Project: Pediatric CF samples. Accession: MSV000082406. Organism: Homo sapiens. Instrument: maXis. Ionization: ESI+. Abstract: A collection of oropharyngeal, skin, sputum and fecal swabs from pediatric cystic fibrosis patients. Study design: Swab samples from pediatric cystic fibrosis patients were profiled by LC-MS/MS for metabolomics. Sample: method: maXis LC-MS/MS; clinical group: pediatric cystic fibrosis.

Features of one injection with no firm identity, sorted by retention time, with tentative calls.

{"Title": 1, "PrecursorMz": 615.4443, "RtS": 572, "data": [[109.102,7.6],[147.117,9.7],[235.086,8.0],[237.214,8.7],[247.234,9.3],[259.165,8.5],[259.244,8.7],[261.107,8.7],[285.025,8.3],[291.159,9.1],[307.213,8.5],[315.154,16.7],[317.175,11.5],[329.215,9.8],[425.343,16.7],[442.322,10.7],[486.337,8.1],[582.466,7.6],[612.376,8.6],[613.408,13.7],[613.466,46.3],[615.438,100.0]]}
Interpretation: Low-mass fragments fit 147.117 C11H15+.

{"Title": 2, "PrecursorMz": 610.4868, "RtS": 572, "data": [[107.086,10.7,"C8H11+"],[131.086,12.7],[153.121,10.0],[165.128,10.0],[177.108,8.2],[253.251,7.8,"C17H33O+"],[264.272,9.4],[279.119,8.3],[285.027,8.4],[285.180,7.8],[302.307,10.0],[309.281,14.3],[311.295,100.0,"C20H39O2+"],[312.267,9.2,"C22H34N+"],[312.301,12.4],[329.244,10.8],[399.303,9.1],[425.340,16.5],[509.445,8.0],[607.429,10.0],[608.390,18.0],[608.467,16.3]]}
Interpretation: Tentatively CCCCCCCCCCCCCCCCCC(=O)OCCOCCOCCOCCOCCOCCOCCO or a related isomer (C32H64O9, [M+NH4]+). A better scan would help confirm this. (p = 0.52).
Chance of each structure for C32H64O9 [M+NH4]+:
  CCCCCCCCCCCCCCCCCC(=O)OCCOCCOCCOCCOCCOCCOCCO 0.52
  something else 0.48

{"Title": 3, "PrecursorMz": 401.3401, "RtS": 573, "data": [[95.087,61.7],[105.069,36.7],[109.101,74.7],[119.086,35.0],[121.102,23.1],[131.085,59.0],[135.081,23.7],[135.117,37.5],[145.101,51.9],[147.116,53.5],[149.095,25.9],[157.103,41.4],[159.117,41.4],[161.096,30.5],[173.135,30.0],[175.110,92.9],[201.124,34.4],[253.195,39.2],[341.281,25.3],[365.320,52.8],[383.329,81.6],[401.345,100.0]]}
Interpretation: Losses from the precursor: H2O to 383.329, 2 H2O to 365.320. Candidate ion formulas, none certain: C27H45O2+ (69% of fragment height). Under C27H45O2+: peaks explained: 383.329 C27H43O+, 365.320 C27H41+, 175.110 C12H15O+, 161.096 C11H13O+, 159.117 C12H15+, 149.095 C10H13O+, 147.116 C11H15+, 145.101 C11H13+, 135.117 C10H15+, 131.085 C10H11+, 121.102 C9H13+, 119.086 C9H11+, 109.101 C8H13+, 105.069 C8H9+.

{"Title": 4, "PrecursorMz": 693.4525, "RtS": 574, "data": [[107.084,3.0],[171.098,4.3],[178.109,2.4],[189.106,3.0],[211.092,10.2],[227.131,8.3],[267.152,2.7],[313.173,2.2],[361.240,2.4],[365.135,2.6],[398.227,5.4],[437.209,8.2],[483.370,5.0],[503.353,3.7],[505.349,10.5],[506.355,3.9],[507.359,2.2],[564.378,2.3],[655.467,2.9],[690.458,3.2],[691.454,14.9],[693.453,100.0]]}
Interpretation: The ion is C37H66NaO10+. A better scan would help confirm this.

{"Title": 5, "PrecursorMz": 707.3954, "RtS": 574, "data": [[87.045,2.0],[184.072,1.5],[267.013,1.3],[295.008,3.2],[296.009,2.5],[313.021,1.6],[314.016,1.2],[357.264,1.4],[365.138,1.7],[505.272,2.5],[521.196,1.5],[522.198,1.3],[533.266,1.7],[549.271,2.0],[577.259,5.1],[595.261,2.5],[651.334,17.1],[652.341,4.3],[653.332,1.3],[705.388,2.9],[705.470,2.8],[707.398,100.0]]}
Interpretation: Losses from the precursor: C4H8 to 651.334.

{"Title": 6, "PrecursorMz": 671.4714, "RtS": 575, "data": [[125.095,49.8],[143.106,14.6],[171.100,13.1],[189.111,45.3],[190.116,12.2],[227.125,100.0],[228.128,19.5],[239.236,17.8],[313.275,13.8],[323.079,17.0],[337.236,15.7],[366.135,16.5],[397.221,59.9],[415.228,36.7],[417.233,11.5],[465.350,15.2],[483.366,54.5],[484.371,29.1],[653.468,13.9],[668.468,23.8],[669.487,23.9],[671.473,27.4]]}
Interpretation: The ion is C37H67O10+. A better scan would help confirm this.

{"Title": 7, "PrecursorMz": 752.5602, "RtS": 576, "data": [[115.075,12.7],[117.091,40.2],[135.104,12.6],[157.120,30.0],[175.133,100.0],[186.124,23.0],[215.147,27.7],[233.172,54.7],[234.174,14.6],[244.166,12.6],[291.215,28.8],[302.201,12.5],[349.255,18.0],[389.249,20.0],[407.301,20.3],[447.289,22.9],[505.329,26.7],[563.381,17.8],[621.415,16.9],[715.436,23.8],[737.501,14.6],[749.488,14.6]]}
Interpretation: Best ion formula, uncertain: C43H79NO7P+. A better scan would help confirm this.

{"Title": 8, "PrecursorMz": 688.4977, "RtS": 576, "data": [[121.100,8.8,"C9H13+"],[125.093,10.2],[153.092,13.3],[175.131,8.8,"C9H19O3+"],[189.112,52.8,"C9H17O4+"],[227.127,100.0,"C12H19O4+"],[228.128,20.7],[239.237,11.3,"C16H31O+"],[245.138,16.7,"C12H21O5+"],[261.114,9.3],[295.015,10.4],[397.221,60.9],[415.233,55.0,"C21H35O8+"],[416.238,11.4],[483.368,51.8,"C28H51O6+"],[484.366,19.3],[653.453,11.5],[654.466,16.2,"C37H66O9+•"],[685.427,12.2],[685.477,15.8],[686.431,14.8],[686.484,10.2]]}
Interpretation: Best ion formula, uncertain: C37H70NO10+.

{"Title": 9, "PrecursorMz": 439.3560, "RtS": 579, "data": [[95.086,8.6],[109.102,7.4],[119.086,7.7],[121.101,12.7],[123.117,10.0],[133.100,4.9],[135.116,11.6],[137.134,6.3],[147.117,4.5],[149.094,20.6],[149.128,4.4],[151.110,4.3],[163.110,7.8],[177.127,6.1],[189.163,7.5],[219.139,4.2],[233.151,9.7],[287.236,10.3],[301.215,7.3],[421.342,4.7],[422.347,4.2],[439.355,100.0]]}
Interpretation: The ion is C30H47O2+. A better scan would help confirm this.

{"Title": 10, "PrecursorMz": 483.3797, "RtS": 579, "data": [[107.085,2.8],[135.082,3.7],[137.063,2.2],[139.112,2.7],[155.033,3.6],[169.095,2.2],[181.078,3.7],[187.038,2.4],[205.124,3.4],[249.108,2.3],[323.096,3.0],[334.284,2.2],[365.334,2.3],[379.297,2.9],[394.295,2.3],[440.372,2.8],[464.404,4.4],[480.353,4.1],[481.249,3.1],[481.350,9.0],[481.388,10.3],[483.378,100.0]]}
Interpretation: Best ion formula, uncertain: C30H52NaO3+. A better scan would help confirm this.

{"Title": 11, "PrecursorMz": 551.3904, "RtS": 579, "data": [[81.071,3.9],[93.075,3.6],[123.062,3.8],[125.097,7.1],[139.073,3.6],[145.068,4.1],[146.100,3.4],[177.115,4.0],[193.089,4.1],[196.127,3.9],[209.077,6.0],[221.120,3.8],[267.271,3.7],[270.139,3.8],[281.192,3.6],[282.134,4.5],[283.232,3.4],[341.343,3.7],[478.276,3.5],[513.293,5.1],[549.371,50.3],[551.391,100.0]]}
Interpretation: Best ion formula, uncertain: C30H56NaO7+. Another ion of the same compound would help confirm this.

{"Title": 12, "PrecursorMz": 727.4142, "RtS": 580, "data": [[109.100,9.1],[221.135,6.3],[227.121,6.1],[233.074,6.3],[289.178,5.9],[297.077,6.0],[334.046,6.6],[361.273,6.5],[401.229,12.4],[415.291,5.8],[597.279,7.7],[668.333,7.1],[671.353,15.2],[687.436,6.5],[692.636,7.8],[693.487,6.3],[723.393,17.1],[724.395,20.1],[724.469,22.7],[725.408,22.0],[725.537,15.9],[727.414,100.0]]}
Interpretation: Losses from the precursor: C4H8 to 671.353.

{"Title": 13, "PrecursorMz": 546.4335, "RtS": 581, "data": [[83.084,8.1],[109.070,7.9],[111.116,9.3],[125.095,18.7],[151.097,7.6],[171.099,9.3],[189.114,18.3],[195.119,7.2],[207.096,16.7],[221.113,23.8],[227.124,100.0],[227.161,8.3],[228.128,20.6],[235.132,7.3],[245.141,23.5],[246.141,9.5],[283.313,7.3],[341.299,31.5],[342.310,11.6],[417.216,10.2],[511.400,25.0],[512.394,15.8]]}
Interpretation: Best ion formula, uncertain: C30H60NO7+. A better scan would help confirm this. Much of the strong signal is not assigned to this ion.

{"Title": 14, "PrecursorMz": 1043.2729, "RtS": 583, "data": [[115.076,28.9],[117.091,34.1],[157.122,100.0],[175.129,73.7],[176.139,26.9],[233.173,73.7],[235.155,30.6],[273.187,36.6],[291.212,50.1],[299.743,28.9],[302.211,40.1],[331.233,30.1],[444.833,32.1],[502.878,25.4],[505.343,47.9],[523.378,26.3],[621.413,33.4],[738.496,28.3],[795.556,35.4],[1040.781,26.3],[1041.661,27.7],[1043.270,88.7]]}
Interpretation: Low-mass fragments fit 157.122 C9H17O2+, 117.091 C6H13O2+, 115.076 C6H11O2+.

{"Title": 15, "PrecursorMz": 667.4144, "RtS": 585, "data": [[109.105,4.4],[175.151,4.5],[189.118,9.3],[193.132,4.4],[239.175,5.1],[239.250,5.0],[251.160,4.9,"C13H24NaO3+"],[253.180,4.4,"C15H25O3+"],[281.093,4.8],[301.206,4.5],[325.320,5.1],[365.136,7.5],[370.275,4.5],[387.233,7.3,"C18H36NaO7+"],[599.350,4.8],[599.425,100.0],[600.434,51.9,"C37H60O6+•"],[621.413,26.3,"C37H58NaO6+ (loss of CH2O2)"],[664.407,4.9],[664.475,12.4],[664.608,5.1],[665.446,25.0]]}
Interpretation: Best ion formula, uncertain: C38H60NaO8+. A better scan would help confirm this. (p = 0.79)

{"Title": 16, "PrecursorMz": 489.3536, "RtS": 586, "data": [[113.057,5.4,"C4H10NaO2+"],[119.085,5.5,"C9H11+"],[122.094,4.5],[133.100,15.1],[143.104,5.5],[147.079,5.2,"C10H11O+"],[147.116,5.4,"C11H15+"],[155.105,6.7,"C9H15O2+"],[191.138,5.4],[195.129,5.4],[223.113,5.3],[231.109,5.0],[233.114,100.0,"C12H18NaO3+"],[234.115,35.1],[235.125,24.7],[251.128,7.1,"C14H19O4+"],[267.261,5.2],[269.205,5.0],[305.127,4.4],[330.154,5.2],[487.355,14.9],[489.351,34.6,"C28H50NaO5+ (precursor)"]]}
Interpretation: Ion C28H50NaO5+, likely [M+Na]+ of C28H50O5; structure open. A better scan would help confirm this. (p = 0.84)

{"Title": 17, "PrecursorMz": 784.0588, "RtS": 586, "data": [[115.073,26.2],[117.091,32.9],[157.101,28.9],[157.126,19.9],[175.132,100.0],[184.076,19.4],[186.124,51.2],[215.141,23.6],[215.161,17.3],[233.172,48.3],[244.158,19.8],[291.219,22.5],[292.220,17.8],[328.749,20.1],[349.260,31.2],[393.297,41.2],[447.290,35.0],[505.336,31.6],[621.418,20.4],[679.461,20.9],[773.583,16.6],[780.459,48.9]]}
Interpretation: Low-mass fragments fit 157.101 C12H13+, 117.091 C6H13O2+.

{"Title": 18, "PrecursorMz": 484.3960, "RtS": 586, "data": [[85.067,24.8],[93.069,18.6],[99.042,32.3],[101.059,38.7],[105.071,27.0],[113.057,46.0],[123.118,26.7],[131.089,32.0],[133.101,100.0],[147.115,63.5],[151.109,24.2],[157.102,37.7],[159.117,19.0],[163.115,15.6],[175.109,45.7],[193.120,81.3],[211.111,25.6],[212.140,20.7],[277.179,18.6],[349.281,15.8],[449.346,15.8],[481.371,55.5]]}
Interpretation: Best ion formula, uncertain: C28H54NO5+. A better scan would help confirm this.

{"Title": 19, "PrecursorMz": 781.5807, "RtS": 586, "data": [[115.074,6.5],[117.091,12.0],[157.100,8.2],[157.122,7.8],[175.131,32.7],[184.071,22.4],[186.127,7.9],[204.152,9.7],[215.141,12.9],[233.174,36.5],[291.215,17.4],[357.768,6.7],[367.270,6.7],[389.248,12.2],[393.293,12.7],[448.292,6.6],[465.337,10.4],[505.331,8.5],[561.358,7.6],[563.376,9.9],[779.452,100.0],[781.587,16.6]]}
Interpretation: Low-mass fragments fit 157.122 C9H17O2+, 157.100 C12H13+, 117.091 C6H13O2+.

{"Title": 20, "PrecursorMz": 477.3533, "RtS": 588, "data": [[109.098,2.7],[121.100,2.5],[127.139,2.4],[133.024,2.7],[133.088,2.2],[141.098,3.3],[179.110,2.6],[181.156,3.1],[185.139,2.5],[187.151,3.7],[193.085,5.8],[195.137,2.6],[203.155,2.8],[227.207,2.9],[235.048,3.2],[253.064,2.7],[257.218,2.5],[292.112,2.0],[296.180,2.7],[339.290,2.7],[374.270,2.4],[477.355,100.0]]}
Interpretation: Best ion formula, uncertain: C29H49O5+. A better scan would help confirm this.

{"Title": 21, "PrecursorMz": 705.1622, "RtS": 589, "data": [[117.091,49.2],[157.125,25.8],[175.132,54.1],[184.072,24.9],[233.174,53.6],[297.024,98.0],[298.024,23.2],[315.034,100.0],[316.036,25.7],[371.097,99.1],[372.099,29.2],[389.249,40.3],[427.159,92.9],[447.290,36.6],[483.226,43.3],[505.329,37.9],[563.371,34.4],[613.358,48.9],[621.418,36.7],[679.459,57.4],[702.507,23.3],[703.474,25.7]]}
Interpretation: Best ion formula, uncertain: C30H34NaO18+. A better scan would help confirm this.

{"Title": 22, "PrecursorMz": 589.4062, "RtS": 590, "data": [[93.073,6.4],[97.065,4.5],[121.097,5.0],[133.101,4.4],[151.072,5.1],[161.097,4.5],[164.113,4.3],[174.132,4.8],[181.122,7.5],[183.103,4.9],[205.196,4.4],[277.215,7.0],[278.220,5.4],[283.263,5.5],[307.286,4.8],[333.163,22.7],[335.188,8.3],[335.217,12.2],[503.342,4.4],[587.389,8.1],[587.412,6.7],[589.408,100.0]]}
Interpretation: Best ion formula, uncertain: C35H57O7+. A better scan would help confirm this.
